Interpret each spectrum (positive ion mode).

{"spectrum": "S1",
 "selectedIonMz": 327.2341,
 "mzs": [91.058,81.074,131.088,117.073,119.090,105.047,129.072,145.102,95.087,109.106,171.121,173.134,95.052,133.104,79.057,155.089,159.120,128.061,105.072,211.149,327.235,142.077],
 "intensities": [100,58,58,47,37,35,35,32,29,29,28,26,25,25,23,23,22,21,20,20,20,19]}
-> Best ion formula, uncertain: C22H31O2+. Much of the strong signal is not assigned to this ion. Eluted at 221 s.

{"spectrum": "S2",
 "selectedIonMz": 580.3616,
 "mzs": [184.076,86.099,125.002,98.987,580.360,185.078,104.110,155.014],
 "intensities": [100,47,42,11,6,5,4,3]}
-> Likely formula C28H54NO9P ([M+H]+, ion C28H55NO9P+). Class: Glycerophospholipids. Eluted at 219 s.

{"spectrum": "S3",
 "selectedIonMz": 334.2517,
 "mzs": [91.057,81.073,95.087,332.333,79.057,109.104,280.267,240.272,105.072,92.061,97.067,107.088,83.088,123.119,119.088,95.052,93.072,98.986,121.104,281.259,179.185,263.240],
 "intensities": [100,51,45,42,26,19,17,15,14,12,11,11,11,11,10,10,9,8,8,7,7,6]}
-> Not annotated. Eluted at 220 s.

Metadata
Acquired on: maXis
Study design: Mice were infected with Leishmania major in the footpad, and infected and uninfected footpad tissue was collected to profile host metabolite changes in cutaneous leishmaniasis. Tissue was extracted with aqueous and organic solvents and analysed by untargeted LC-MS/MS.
This injection: method: aqueous extract; run type: pooled QC
Study: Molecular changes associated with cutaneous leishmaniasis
